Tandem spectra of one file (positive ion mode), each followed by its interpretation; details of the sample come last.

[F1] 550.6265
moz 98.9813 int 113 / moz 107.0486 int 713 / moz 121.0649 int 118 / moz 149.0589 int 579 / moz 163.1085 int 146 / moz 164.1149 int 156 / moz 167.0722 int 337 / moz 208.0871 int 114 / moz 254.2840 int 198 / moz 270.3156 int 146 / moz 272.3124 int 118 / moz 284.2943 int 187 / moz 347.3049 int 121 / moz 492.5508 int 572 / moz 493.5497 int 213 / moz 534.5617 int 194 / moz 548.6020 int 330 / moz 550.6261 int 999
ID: Tentative composition C38H80N+. Some main peaks are unassigned, so the spectrum may be mixed. tR 12.1 min.

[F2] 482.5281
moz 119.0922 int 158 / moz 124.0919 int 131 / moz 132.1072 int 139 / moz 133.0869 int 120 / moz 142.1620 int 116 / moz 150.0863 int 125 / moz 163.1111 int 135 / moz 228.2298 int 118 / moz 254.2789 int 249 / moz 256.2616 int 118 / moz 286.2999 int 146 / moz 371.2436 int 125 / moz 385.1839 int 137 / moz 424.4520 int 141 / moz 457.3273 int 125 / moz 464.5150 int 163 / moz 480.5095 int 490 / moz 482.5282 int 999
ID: Tentative composition C32H68NO+. This scan alone may not settle the call. tR 12.6 min.

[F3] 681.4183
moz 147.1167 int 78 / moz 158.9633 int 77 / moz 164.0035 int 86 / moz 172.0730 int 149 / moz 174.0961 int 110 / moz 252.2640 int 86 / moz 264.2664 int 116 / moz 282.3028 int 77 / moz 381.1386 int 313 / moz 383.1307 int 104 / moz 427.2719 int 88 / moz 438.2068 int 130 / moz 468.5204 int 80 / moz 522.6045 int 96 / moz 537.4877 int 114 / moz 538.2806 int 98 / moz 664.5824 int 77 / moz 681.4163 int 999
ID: By mass alone: 147.1167 C11H15+. tR 13.1 min.

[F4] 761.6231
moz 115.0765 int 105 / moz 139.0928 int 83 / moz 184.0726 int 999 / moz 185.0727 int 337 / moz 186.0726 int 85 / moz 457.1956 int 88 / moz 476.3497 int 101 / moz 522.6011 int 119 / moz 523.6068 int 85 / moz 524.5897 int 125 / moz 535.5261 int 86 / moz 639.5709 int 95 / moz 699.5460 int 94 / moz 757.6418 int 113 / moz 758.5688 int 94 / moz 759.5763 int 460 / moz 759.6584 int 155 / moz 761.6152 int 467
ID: Unassigned. tR 12.2 min.

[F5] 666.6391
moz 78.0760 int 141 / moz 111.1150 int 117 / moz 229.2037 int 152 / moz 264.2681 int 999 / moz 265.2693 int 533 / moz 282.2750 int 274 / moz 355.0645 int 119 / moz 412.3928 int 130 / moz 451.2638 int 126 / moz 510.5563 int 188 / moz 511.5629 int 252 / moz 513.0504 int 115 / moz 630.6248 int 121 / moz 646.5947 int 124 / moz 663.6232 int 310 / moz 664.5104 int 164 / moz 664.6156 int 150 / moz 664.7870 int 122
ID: A weak lead: Cer 42:1;O3, C42H83NO4, [M+H]+. Some main peaks are unassigned, so the spectrum may be mixed. tR 12.2 min.

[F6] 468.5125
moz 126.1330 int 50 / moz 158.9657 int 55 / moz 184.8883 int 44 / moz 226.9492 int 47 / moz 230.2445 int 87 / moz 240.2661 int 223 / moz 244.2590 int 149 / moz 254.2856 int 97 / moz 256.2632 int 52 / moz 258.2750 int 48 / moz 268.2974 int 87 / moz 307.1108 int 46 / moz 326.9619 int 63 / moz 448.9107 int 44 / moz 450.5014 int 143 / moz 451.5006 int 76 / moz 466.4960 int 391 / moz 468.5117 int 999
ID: Tentative composition C31H66NO+. This scan alone may not settle the call. tR 13.1 min.

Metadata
Source: Homo sapiens
Instrument: maXis
Material: cystic fibrosis sputum
Treatment: culture in medium at set pH
Dose: pH 7
Clinical group: cystic fibrosis
Title: WinCF pH Experiment Dec 2015
Tags: Cystic Fibrosis
